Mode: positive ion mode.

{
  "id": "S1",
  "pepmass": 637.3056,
  "ms2": [[147.1176,0.09,"C11H15+"],[239.0474,0.05,"C11H12O4P+"],[295.1107,0.03],[337.0244,0.36,"C11H15O8P2+"],[338.0270,0.04],[393.0880,0.46,"C15H23O8P2+"],[394.0910,0.08],[395.0919,0.02],[469.1181,0.07,"C21H27O8P2+"],[525.1805,0.36,"C25H35O8P2+"],[526.1847,0.12],[581.2436,1.00,"C29H43O8P2+ loss of C4H8"],[582.2464,0.30],[583.2481,0.07],[637.3068,0.33,"C33H51O8P2+ (precursor)"]]
}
Ion formula probably C33H51O8P2+. Confidence 0.58. Eluted at 8.0 min.
Candidates for C33H50O8P2 [M+H]+, with the chance of each: CC(C)(C)c1ccc(OP2(=O)OCC3(CO2)COP(=O)(Oc2ccc(C(C)(C)C)cc2C(C)(C)C)OC3)c(C(C)(C)C)c1, p=0.47; other, p=0.53

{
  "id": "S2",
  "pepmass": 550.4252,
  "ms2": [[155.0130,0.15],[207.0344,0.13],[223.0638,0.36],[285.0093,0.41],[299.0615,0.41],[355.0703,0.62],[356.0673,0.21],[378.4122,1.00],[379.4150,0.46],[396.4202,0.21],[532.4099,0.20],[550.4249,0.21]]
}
Ion formula C29H61NO6P+; adduct and structure open. A better scan would help confirm this. Eluted at 8.3 min.

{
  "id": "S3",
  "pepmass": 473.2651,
  "ms2": [[134.9816,0.24,"CH5NaO4P+"],[136.9336,0.02],[149.1350,0.02],[176.9942,0.03,"C3H7NaO5P+"],[209.0189,0.14,"C4H11NaO6P+"],[339.2906,0.40],[340.2920,0.12],[341.2946,0.02],[379.2835,0.09,"C21H40NaO4+ loss of CH3O3P"],[380.2872,0.02],[441.2328,0.03],[455.2576,0.03,"C22H41NaO6P+ loss of H2O"],[473.2635,1.00,"C22H43NaO7P+ (precursor)"]]
}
[M+Na]+ of C22H43O7P; a weak lead is CCCCCCCCC=CCCCCCCCC(=O)OCC(O)COP(=O)(O)OC or something close to it. Class: Glycerophospholipids. Confidence 0.57. Eluted at 6.8 min.
Candidates for C22H43O7P [M+Na]+, with the chance of each: CCCCCCCCC=CCCCCCCCC(=O)OCC(O)COP(=O)(O)OC, p=0.57; CCCCCCCCC=CCCCCCCCC(=O)OC(CO)COP(=O)(O)OC, p=0.11; other, p=0.32

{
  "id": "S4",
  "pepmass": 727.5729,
  "ms2": [[86.0976,0.09,"C5H12N+"],[146.9830,0.52,"C2H5NaO4P+"],[147.9860,0.03],[184.0745,0.30],[522.5251,0.11,"C34H68NO2+"],[523.5319,0.04],[542.4901,0.21],[543.4972,0.10],[544.5067,0.71,"C34H67NNaO2+"],[545.5095,0.22],[546.5168,0.05],[666.4813,0.22],[667.4867,0.12],[668.4989,1.00,"C36H72NNaO6P+ loss of C3H9N"],[669.5007,0.47],[670.5110,0.08],[725.5582,0.14],[727.5736,0.58,"C39H81N2NaO6P+ (precursor)"]]
}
Ion C39H81N2NaO6P+, likely [M+Na]+ of C39H81N2O6P; structure open. Confidence 0.83. Eluted at 8.8 min.

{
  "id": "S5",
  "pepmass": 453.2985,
  "ms2": [[95.0866,0.03],[109.1023,0.03],[113.0006,0.53,"CH6O4P+"],[169.0269,0.66,"C4H10O5P+"],[170.0307,0.04],[187.0379,0.07,"C4H12O6P+"],[267.2693,0.02],[285.2802,0.03],[341.3060,1.00,"C21H41O3+"],[342.3097,0.23],[343.3120,0.02]]
}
[M+H]+ of C22H45O7P; a weak lead is CCCCCCCCCCCCCCCCCC(=O)OCC(O)COP(=O)(O)OC or something close to it. Class: Glycerophospholipids. Confidence 0.67. Eluted at 7.2 min.
Candidates for C22H45O7P [M+H]+, with the chance of each: CCCCCCCCCCCCCCCCCC(=O)OCC(O)COP(=O)(O)OC, p=0.67; CCCCCCCCCCCCCCCCCC(=O)OC(CO)COP(=O)(O)OC (in silico), p=0.03; other, p=0.30

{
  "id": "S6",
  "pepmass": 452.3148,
  "ms2": [[98.9840,0.03],[113.0016,0.06],[155.0116,0.06,"C3H8O5P+"],[169.0218,0.04],[280.3006,1.00,"C19H38N+"],[281.3033,0.24],[282.3079,0.02],[298.3127,0.21,"C19H40NO+"],[299.3177,0.06],[313.2765,0.02],[337.2763,0.05,"C21H37O3+"],[378.2779,0.08,"C19H41NO4P+ loss of C3H6O2"],[434.3030,0.04],[450.3588,0.04],[452.3169,0.06,"C22H47NO6P+ (precursor)"]]
}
A weak lead: LPE O-17:1, C22H46NO6P, [M+H]+. Confidence 0.62. Eluted at 6.5 min.

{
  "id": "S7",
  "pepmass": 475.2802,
  "ms2": [[95.0868,0.03,"C7H11+"],[134.9821,0.27,"CH5NaO4P+"],[168.9591,0.04],[176.9961,0.02],[186.9680,0.03],[209.0190,0.10,"C4H11NaO6P+"],[286.2817,0.01],[341.3067,0.44,"C21H41O3+"],[342.3092,0.14],[343.3143,0.02],[363.2902,0.01],[381.2990,0.07,"C21H42NaO4+ loss of CH3O3P"],[382.3028,0.02],[443.2577,0.02,"C21H41NaO6P+ loss of CH4O"],[457.2691,0.04,"C22H43NaO6P+ loss of H2O"],[459.2192,0.01],[473.2561,0.01],[475.2791,1.00,"C22H45NaO7P+ (precursor)"]]
}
[M+Na]+ of C22H45O7P; a weak lead is CCCCCCCCCCCCCCCCCC(=O)OCC(O)COP(=O)(O)OC or something close to it. Class: Glycerophospholipids. Confidence 0.60. Eluted at 7.2 min.
Candidates for C22H45O7P [M+Na]+, with the chance of each: CCCCCCCCCCCCCCCCCC(=O)OCC(O)COP(=O)(O)OC, p=0.60; CCCCCCCCCCCCCCCCCC(=O)OC(CO)COP(=O)(O)OC (in silico), p=0.04; other, p=0.36

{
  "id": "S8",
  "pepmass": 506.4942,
  "ms2": [[82.0665,0.05,"C5H8N+"],[113.0018,0.04],[169.0302,0.05],[236.2398,0.06],[238.2560,0.09],[250.2536,1.00,"C17H32N+"],[251.2561,0.24],[252.2654,0.06],[256.2665,0.04],[264.2702,0.13,"C18H34N+"],[268.2648,0.23,"C17H34NO+"],[397.3681,0.07]]
}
Ion C33H64NO2+, likely [M+H-H2O]+ of C33H65NO3; structure open. Class: Sphingolipids. A better scan would help confirm this. Confidence 0.93. Eluted at 9.3 min.

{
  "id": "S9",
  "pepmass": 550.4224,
  "ms2": [[155.0126,0.16],[376.3968,0.06,"C26H50N+"],[378.4105,1.00,"C26H52N+"],[379.4131,0.37],[380.4172,0.07],[396.4211,0.33,"C26H54NO+"],[397.4280,0.04],[476.3862,0.16,"C26H55NO4P+ loss of C3H6O2"],[532.4127,0.10,"C29H59NO5P+ loss of H2O"],[550.4220,0.31,"C29H61NO6P+ (precursor)"]]
}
Ion C29H61NO6P+, likely [M+H]+ of C29H60NO6P; structure open. Class: Glycerophospholipids. Confidence 0.92. Eluted at 8.1 min.

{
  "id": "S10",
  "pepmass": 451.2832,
  "ms2": [[81.0717,0.02],[83.0865,0.04],[85.0299,0.04],[95.0863,0.05,"C7H11+"],[97.1024,0.04,"C7H13+"],[109.1032,0.03],[111.1176,0.02],[113.0004,0.66,"CH6O4P+"],[121.1017,0.05,"C9H13+"],[135.1177,0.05,"C10H15+"],[149.1329,0.03],[169.0268,0.71,"C4H10O5P+"],[187.0368,0.08,"C4H12O6P+"],[247.2427,0.03],[265.2520,0.05],[339.2907,1.00,"C21H39O3+"],[340.2935,0.23],[341.2988,0.03]]
}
[M+H]+ of C22H43O7P; a weak lead is CCCCCCCCC=CCCCCCCCC(=O)OCC(O)COP(=O)(O)OC or something close to it. Class: Glycerophospholipids. Confidence 0.63. Eluted at 6.8 min.
Candidates for C22H43O7P [M+H]+, with the chance of each: CCCCCCCCC=CCCCCCCCC(=O)OCC(O)COP(=O)(O)OC, p=0.63; CCCCCCCCC=CCCCCCCCC(=O)OC(CO)COP(=O)(O)OC, p=0.08; other, p=0.29

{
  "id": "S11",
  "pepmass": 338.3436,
  "ms2": [[88.0768,0.03],[144.1381,0.03],[256.2635,1.00,"C16H34NO+ loss of C6H10"],[257.2673,0.10],[338.3456,0.22,"C22H44NO+ (precursor)"]]
}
Likely N-cyclohexylhexadecanamide, CCCCCCCCCCCCCCCC(=O)NC1CCCCC1 or a close isomer (C22H43NO, [M+H]+). Class: Fatty Acyls. Confidence 0.75. Eluted at 8.4 min.
Candidates for C22H43NO [M+H]+, with the chance of each: N-cyclohexylhexadecanamide, CCCCCCCCCCCCCCCC(=O)NC1CCCCC1, p=0.75; other, p=0.25

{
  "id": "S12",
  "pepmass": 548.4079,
  "ms2": [[155.0114,0.10,"C3H8O5P+"],[376.3947,1.00,"C26H50N+"],[377.3977,0.35],[378.4009,0.03],[394.4055,0.23,"C26H52NO+"],[395.4087,0.09],[474.3757,0.09,"C26H53NO4P+ loss of C3H6O2"],[475.3735,0.04],[530.3992,0.10,"C29H57NO5P+ loss of H2O"],[531.3987,0.02],[546.4854,0.02],[548.4082,0.21,"C29H59NO6P+ (precursor)"]]
}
Probably LPE O-24:2, C29H58NO6P, as [M+H]+. Confidence 0.82. Eluted at 7.8 min.

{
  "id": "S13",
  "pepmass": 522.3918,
  "ms2": [[150.9474,0.04],[155.0125,0.07],[168.9570,0.07],[184.0713,0.04],[341.3061,0.03],[345.2175,0.03],[350.3782,1.00,"C24H48N+"],[351.3837,0.32],[352.3867,0.05],[368.3897,0.28,"C24H50NO+"],[369.3933,0.07],[448.3596,0.10,"C24H51NO4P+ loss of C3H6O2"],[449.3579,0.04],[475.2522,0.03],[477.2643,0.02],[504.3861,0.06,"C27H55NO5P+ loss of H2O"],[505.3859,0.03],[522.3906,0.22,"C27H57NO6P+ (precursor)"]]
}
Probably LPE O-22:1, C27H56NO6P, as [M+H]+. A better scan would help confirm this. Confidence 0.75. Eluted at 7.7 min.

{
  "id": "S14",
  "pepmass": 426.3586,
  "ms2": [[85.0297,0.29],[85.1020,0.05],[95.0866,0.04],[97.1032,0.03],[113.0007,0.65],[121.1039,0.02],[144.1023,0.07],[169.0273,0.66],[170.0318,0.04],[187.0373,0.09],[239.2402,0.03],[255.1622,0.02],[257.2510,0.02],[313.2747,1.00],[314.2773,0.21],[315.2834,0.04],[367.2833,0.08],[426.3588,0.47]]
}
Ion formula C25H48NO4+; adduct and structure open. A better scan would help confirm this. Eluted at 6.7 min.

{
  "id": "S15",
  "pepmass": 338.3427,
  "ms2": [[83.0874,0.25],[85.1022,0.08,"C6H13+"],[95.0875,0.08],[97.1005,0.18],[100.0770,0.07,"C5H10NO+"],[107.0865,0.13,"C8H11+"],[114.0915,0.11,"C6H12NO+"],[121.1027,0.13,"C9H13+"],[135.1177,0.19,"C10H15+"],[139.1123,0.07,"C9H15O+"],[142.1254,0.06],[149.1335,0.15,"C11H17+"],[177.1622,0.08],[256.2645,1.00,"C16H34NO+ loss of C6H10"],[257.2654,0.15],[303.3096,0.06],[321.3142,0.10],[338.3416,0.41,"C22H44NO+ (precursor)"]]
}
Ion C22H44NO+, likely [M+H]+ of C22H43NO; structure open. Class: Fatty Acyls. A better scan would help confirm this. Confidence 0.91. Eluted at 8.4 min.

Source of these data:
Organism: Homo sapiens
MS platform: impact
Clinical group: inflammatory bowel disease
Material: intestinal biopsy
